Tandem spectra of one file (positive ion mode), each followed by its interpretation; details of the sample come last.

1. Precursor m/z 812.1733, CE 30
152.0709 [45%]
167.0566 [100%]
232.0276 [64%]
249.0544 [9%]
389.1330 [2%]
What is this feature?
Likely siloxane background ion.

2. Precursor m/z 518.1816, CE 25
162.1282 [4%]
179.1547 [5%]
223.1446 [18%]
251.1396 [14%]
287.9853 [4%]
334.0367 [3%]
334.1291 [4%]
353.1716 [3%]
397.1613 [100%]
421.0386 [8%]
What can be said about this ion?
Tentative formulas, best first: C21H32N3O10S+, score 0.10.

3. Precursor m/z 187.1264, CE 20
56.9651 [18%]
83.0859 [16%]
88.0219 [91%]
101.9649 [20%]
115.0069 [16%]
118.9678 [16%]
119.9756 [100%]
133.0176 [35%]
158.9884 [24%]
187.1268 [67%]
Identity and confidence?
Tentative composition C9H19N2S+. The call may need more than this one scan. Some main peaks are unassigned, so the spectrum may be mixed.

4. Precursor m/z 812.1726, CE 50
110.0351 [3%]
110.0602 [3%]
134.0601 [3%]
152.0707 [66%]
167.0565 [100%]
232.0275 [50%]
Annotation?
Likely siloxane background ion.

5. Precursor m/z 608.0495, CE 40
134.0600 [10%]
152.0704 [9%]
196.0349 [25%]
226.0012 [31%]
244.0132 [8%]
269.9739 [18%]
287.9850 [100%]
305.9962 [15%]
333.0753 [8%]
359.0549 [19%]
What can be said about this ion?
Fragments with one fitting formula: 152.0704 C8H10NO2+, 134.0600 C8H8NO+.

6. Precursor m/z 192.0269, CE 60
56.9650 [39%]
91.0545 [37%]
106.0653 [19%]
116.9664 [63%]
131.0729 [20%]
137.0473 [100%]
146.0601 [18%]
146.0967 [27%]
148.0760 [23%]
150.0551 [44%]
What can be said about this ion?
Unknown.

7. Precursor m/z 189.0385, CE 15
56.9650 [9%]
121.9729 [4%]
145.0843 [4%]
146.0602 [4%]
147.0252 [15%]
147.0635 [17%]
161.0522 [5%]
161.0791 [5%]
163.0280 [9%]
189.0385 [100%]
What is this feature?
Unknown.

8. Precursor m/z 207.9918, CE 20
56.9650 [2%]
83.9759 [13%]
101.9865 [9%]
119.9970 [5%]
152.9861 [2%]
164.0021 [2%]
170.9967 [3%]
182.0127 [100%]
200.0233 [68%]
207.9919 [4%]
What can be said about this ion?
Probably not a sample metabolite as such: calcium adduct ion, CaC7H6NO4+.

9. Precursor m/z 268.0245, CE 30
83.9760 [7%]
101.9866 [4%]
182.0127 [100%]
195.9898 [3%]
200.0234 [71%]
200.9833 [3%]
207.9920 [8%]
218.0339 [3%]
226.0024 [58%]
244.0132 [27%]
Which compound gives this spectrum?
Likely metal adduct ion.

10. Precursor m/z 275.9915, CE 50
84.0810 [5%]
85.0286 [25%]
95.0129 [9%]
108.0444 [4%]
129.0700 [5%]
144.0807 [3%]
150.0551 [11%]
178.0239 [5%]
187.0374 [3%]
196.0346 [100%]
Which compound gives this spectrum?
Precursor loses SO3 to 196.0346. Fragments with one fitting formula: 95.0129 C5H3O2+, 85.0286 C4H5O2+.

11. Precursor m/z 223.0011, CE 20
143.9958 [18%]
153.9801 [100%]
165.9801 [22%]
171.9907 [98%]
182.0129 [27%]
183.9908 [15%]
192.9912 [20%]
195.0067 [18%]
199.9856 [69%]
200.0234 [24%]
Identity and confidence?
Precursor loses CO to 195.0067, CH2O to 192.9912.

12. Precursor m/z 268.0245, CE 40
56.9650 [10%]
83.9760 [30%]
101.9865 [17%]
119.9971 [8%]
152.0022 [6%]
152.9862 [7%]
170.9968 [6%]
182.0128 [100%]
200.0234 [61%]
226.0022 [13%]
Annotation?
Likely metal adduct ion.

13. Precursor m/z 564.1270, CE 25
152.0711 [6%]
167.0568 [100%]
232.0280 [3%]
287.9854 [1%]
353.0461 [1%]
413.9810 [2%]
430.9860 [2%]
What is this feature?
Likely siloxane background ion.

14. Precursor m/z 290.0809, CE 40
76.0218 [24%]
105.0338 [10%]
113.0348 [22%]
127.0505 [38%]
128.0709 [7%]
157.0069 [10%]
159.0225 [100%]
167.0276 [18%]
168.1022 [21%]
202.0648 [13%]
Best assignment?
C10H16N3O5S+; most likely C10H15N3O5S as [M+H]+. No structure assigned. Class: Carboxylic acids and derivatives.
Peak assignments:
76.0218 = C2H6NS+
105.0338 = C7H5O+ loss of C3H11N3O4S
113.0348 = C4H5N2O2+ loss of C6H11NO3S
127.0505 = C5H7N2O2+ loss of C5H9NO3S
128.0709 = C6H10NO2+ loss of C4H6N2O3S
157.0069 = C5H5N2O2S+ loss of C5H11NO3
159.0225 = C5H7N2O2S+ loss of C5H9NO3
167.0276 = C7H7N2OS+ loss of C3H9NO4
168.1022 = C9H14NO2+ loss of CH2N2O3S
202.0648 = C7H12N3O2S+ loss of C3H4O3

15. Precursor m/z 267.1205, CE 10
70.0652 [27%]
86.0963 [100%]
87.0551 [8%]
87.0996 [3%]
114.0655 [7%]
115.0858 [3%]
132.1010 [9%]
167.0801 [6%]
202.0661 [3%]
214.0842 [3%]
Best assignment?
Fragments with one fitting formula: 87.0551 C3H7N2O+, 86.0963 C5H12N+, 70.0652 C4H8N+. Commonly read as 86.0963 (leucine or isoleucine immonium), 70.0652 (proline immonium), though other structures fit. Tentative formulas, best first: C10H15N6O3+, score 0.45.

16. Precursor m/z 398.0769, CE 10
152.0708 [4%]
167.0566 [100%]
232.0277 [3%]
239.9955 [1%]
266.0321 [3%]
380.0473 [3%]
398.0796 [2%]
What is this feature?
C14H16N5O7S+; most likely C14H15N5O7S as [M+H]+. No structure assigned.
Peak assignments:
167.0566 = C6H7N4O2+
398.0796 = C14H16N5O7S+ (precursor)

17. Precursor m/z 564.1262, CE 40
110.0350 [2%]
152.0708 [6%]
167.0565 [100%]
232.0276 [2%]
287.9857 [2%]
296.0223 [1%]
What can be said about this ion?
Likely siloxane background ion.

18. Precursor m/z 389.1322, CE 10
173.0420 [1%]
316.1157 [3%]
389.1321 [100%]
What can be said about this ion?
C17H22N2NaO7+; most likely C17H22N2O7 as [M+Na]+. No structure assigned. This scan alone may not settle the call.
Peak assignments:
173.0420 = C5H10NaO5+
316.1157 = C15H19NNaO5+ loss of C2H3NO2
389.1321 = C17H22N2NaO7+ (precursor)
Ranked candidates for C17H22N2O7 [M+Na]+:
O=C(O)C1Cc2c([nH]c3ccccc23)C(C(O)C(O)C(O)C(O)CO)N1 0.40
Tryptophan 2-C-mannoside, NC(Cc1c(C2OC(CO)C(O)C(O)C2O)[nH]c2ccccc12)C(=O)O 0.12
CCC(O)C(O)(O)C(O)(O)C1NC(C(=O)O)Cc2c1[nH]c1ccccc21 0.03
other 0.45

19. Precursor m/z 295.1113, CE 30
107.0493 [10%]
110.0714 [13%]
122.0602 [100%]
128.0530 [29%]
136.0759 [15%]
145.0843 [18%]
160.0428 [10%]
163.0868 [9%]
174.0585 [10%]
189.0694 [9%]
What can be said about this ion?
C14H19N2O3S+; most likely C14H18N2O3S as [M+H]+. No structure assigned.
Peak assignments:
107.0493 = C7H7O+ loss of C7H12N2O2S
122.0602 = C7H8NO+ loss of C7H11NO2S
128.0530 = C6H10NS+ loss of C8H9NO3
136.0759 = C8H10NO+ loss of C6H9NO2S
160.0428 = C6H10NO2S+ loss of C8H9NO
163.0868 = C9H11N2O+ loss of C5H8O2S
174.0585 = C7H12NO2S+ loss of C7H7NO
189.0694 = C7H13N2O2S+ loss of C7H6O

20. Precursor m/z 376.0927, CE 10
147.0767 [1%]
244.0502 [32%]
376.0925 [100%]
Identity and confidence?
C12H18N5O7S+; most likely C12H17N5O7S as [M+H]+. No structure assigned. This scan alone may not settle the call.
Peak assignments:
244.0502 = C7H10N5O3S+ loss of C5H8O4
376.0925 = C12H18N5O7S+ (precursor)
Ranked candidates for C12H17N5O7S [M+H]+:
O=S(=O)(O)CCNc1ncnc2c1ncn2C1OC(CO)C(O)C1O 0.28
CNc1nc(S(=O)(=O)OC)nc2c1ncn2C1OC(CO)C(O)C1O 0.04
other 0.68

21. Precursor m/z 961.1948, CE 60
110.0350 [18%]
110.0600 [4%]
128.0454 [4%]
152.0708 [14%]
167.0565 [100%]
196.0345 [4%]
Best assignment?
Likely siloxane background ion.

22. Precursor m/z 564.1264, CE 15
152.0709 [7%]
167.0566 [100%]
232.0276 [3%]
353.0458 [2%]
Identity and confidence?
Likely siloxane background ion.

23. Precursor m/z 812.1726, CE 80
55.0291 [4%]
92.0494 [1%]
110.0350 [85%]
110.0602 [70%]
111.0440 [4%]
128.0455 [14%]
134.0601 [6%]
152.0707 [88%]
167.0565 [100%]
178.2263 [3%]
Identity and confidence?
C28H34N11O14S2+; most likely C14H15N5O7S as [2M+NH4]+. No structure assigned. Another ion of the same compound would help confirm this.
Peak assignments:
110.0350 = C4H4N3O+
110.0602 = C6H8NO+
111.0440 = C6H7O2+
128.0455 = C4H6N3O2+
134.0601 = C8H8NO+

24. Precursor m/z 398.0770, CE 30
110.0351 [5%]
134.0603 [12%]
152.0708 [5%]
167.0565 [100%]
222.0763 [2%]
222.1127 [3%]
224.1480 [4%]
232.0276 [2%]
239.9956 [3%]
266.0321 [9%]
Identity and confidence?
C14H16N5O7S+; most likely C14H15N5O7S as [M+H]+. No structure assigned.
Peak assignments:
110.0351 = C4H4N3O+
134.0603 = C8H8NO+
152.0708 = C8H10NO2+
167.0565 = C6H7N4O2+

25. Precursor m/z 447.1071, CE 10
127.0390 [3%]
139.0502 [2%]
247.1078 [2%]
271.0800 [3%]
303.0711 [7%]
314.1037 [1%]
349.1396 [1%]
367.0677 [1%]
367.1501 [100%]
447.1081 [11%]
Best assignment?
Tentative composition C17H23N2O10S+. This scan alone may not settle the call.
Peak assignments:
303.0711 = C12H15O9+ loss of C5H8N2OS
367.1501 = C17H23N2O7+ loss of SO3
447.1081 = C17H23N2O10S+ (precursor)

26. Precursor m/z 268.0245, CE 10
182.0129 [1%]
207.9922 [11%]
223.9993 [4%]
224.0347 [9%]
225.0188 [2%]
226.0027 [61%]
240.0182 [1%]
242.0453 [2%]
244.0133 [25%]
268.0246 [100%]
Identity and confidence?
Likely metal adduct ion. This scan alone may not settle the call.

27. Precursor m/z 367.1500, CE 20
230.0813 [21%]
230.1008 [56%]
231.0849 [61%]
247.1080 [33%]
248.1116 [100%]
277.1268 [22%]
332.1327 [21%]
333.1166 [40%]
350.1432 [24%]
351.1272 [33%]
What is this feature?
Ion formula C17H23N2O7+; adduct and structure open. Another ion of the same compound would help confirm this.

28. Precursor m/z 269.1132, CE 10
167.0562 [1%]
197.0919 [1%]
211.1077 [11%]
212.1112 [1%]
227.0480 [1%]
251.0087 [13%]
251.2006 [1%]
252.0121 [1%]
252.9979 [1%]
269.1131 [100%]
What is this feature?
Ion formula C12H17N2O5+; adduct and structure open. This scan alone may not settle the call.

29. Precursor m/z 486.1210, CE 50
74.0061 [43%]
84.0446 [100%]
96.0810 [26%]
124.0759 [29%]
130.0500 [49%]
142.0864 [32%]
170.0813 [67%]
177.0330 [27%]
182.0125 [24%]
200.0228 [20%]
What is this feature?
Fragments with one fitting formula: 170.0813 C8H12NO3+, 142.0864 C7H12NO2+, 130.0500 C5H8NO3+, 124.0759 C7H10NO+, 96.0810 C6H10N+, 84.0446 C4H6NO+. Commonly read as 84.0446 (glutamate or glutamine fragment), though other structures fit.

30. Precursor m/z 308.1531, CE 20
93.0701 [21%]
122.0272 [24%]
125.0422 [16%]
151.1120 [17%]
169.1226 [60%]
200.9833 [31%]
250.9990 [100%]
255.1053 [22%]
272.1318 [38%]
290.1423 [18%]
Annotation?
C13H26NO5S+; most likely C13H25NO5S as [M+H]+. No structure assigned.
Peak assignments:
93.0701 = C7H9+
122.0272 = C3H8NO2S+ loss of C10H18O3
125.0422 = C7H9S+ loss of C6H17NO5
151.1120 = C10H15O+ loss of C3H11NO4S
169.1226 = C10H17O2+ loss of C3H9NO3S
255.1053 = C13H19O3S+ loss of 2 H2O + NH3
272.1318 = C13H22NO3S+ loss of 2 H2O
290.1423 = C13H24NO4S+ loss of H2O

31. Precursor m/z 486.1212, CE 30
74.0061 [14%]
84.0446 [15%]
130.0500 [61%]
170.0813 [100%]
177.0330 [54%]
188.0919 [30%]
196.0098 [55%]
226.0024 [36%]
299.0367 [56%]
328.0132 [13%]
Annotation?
Fragments with one fitting formula: 170.0813 C8H12NO3+, 130.0500 C5H8NO3+, 84.0446 C4H6NO+. Commonly read as 84.0446 (glutamate or glutamine fragment), though other structures fit.

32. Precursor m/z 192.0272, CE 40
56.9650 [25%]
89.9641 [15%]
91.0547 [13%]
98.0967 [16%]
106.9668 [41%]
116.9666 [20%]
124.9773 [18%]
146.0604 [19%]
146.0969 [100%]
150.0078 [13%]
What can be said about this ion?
No annotation.

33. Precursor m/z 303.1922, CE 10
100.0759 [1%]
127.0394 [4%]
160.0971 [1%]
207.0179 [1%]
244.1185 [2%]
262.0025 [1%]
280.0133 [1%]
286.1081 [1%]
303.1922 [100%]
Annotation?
C14H27N2O5+; most likely C14H26N2O5 as [M+H]+. No structure assigned. This scan alone may not settle the call.
Peak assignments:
100.0759 = C5H10NO+
127.0394 = C6H7O3+ loss of C8H20N2O2
160.0971 = C7H14NO3+ loss of C7H13NO2
244.1185 = C11H18NO5+ loss of C3H9N
303.1922 = C14H27N2O5+ (precursor)
Ranked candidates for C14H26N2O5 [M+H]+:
CC(=O)NCCCCC(=O)OC(CC(=O)[O-])C[N+](C)(C)C (in silico) 0.15
other 0.85

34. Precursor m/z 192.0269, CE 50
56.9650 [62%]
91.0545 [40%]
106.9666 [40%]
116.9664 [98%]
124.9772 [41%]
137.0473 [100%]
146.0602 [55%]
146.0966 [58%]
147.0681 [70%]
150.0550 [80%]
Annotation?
No confident match or formula.

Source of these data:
Organism listed for the study: Homo sapiens
Project: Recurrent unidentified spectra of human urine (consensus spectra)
